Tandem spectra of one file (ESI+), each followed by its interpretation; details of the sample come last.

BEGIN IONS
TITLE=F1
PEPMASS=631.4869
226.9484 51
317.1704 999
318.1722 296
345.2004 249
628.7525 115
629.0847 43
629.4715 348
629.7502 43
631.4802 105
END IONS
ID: Candidate ion formulas, none certain: C34H67N2O8+ (score 0.31, explains 62%). Eluted at 704 s.

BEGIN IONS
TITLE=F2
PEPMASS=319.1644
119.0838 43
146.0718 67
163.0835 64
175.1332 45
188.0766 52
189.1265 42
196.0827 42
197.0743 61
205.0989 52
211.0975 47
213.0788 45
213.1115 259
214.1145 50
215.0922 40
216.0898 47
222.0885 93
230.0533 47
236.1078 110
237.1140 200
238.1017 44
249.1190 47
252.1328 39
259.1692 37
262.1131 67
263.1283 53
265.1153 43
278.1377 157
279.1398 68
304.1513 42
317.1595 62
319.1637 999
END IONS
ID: Candidate ion formulas, none certain: C17H23N2O4+ (score 0.27, explains 55%). Eluted at 792 s.

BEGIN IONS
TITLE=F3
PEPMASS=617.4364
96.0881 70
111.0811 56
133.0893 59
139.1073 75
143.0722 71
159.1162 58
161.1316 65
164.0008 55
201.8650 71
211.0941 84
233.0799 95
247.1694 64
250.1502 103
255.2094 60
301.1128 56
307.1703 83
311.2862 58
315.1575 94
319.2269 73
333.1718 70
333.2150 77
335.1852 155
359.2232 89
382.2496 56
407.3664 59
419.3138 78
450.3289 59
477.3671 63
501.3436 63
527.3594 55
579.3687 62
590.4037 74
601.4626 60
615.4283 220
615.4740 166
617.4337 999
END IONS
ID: Low-mass fragments fit 161.1316 C12H17+, 159.1162 C12H15+. Eluted at 635 s.

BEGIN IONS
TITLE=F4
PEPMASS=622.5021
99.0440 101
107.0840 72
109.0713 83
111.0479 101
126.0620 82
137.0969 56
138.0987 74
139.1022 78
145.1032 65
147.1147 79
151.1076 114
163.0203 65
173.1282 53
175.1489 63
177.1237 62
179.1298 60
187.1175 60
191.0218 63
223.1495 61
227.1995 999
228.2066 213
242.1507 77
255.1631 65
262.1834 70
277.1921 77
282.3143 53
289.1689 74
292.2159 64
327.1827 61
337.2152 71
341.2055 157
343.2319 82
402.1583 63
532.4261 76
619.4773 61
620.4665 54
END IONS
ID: Ion formula probably C37H68NO6+. Eluted at 716 s.
Fragment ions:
- 99.0440: C5H7O2+
- 227.1995: C14H27O2+
- 282.3143: C19H40N+
- 337.2152: C23H29O2+

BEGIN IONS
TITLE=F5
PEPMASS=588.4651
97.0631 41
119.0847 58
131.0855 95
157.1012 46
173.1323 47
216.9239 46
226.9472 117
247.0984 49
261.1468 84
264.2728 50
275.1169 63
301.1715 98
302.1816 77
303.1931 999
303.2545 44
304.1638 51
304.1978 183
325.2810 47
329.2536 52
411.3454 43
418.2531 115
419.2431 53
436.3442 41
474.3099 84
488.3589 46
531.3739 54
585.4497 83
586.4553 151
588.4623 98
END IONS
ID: Low-mass fragments fit 131.0855 C10H11+, 119.0847 C9H11+. Eluted at 699 s.

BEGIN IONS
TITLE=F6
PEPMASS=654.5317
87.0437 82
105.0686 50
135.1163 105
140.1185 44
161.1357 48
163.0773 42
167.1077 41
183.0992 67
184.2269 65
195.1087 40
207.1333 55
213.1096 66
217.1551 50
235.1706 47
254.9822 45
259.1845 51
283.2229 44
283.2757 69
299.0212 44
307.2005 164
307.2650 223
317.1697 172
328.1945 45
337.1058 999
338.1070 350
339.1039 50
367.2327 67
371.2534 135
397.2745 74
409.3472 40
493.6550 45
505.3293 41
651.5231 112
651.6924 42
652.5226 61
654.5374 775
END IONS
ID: Low-mass fragments fit 135.1163 C10H15+, 87.0437 C4H7O2+. Eluted at 774 s.

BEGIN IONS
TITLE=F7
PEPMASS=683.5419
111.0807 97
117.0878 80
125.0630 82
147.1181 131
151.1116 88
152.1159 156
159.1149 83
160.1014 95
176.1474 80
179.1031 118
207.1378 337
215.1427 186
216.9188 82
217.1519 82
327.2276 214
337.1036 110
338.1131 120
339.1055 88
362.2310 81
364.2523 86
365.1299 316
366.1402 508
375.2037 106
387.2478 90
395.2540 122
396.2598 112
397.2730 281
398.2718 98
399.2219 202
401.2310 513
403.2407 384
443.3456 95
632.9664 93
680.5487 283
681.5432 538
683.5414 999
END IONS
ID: Low-mass fragments fit 151.1116 C10H15O+, 111.0807 C7H11O+. Eluted at 719 s.

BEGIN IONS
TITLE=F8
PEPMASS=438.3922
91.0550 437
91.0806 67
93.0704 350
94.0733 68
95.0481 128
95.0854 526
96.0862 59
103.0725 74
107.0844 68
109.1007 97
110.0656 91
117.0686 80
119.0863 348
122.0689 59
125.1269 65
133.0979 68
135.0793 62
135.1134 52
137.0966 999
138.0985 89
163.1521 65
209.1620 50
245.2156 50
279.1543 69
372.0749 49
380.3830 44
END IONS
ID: Low-mass fragments fit 109.1007 C8H13+, 107.0844 C8H11+, 95.0854 C7H11+, 93.0704 C7H9+. Eluted at 646 s.

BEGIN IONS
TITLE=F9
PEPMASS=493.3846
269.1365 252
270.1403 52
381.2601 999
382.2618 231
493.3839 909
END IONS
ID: C28H54NaO5+; most likely C28H54O5 as [M+Na]+. No structure assigned. Eluted at 676 s.
Fragment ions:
- 381.2601: C20H38NaO5+
- 493.3839: C28H54NaO5+ precursor
Possible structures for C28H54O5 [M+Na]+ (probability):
- 2-ethylhexyl 6-[6-(2-ethylhexoxy)-6-oxohexoxy]hexanoate, CCCCC(CC)COC(=O)CCCCCOCCCCCC(=O)OCC(CC)CCCC, p=21%
- CCCCC(CC)COC(=O)CC(OCC(CC)CCCC)C(=O)OCC(CC)CCCC (in silico), p=3%
- not listed, p=76%

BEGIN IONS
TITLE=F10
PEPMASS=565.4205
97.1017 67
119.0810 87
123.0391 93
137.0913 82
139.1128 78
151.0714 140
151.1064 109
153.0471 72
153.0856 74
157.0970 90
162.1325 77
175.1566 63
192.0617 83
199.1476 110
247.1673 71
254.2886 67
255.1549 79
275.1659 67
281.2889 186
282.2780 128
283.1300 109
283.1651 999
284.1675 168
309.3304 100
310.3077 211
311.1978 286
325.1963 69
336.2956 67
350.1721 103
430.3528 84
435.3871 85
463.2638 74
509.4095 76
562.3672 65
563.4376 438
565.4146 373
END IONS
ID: Low-mass fragments fit 157.0970 C7H13N2O2+, 119.0810 C4H11N2O2+, 97.1017 C7H13+. Eluted at 664 s.

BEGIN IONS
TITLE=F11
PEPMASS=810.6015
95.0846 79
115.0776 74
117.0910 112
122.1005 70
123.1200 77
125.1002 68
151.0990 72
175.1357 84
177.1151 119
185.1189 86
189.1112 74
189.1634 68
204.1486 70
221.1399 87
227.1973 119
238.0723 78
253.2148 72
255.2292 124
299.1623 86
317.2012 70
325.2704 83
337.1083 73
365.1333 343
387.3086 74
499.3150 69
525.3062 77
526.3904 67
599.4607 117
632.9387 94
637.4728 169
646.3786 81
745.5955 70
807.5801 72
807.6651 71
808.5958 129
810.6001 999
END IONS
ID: Ion formula probably C46H85NO8P+. This scan alone may not settle the call. Eluted at 691 s.

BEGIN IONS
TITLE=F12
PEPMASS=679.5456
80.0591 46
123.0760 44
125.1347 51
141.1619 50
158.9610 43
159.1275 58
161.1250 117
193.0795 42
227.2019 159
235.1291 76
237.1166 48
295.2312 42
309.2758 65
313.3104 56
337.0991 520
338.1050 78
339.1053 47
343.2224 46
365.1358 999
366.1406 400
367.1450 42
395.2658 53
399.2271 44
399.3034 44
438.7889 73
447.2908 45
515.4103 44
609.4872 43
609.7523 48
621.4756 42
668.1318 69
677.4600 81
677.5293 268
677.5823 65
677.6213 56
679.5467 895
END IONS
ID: Candidate ion formulas, none certain: C39H76NaO7+ (score 0.15, explains 55%). Eluted at 666 s.

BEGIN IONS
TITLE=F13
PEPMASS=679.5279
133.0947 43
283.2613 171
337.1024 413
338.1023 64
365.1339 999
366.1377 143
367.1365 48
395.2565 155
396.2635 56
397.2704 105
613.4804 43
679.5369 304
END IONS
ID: Ion formula probably C44H71O5+. Another ion of the same compound would help confirm this. Eluted at 722 s.

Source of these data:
Sample origin: Homo sapiens
MS platform: maXis
Study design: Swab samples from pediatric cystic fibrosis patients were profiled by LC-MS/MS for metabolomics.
Clinical group: pediatric cystic fibrosis
Method: maXis LC-MS/MS
Study: Pediatric CF samples
Keywords: Cystic fibrosis, pediatric
MassIVE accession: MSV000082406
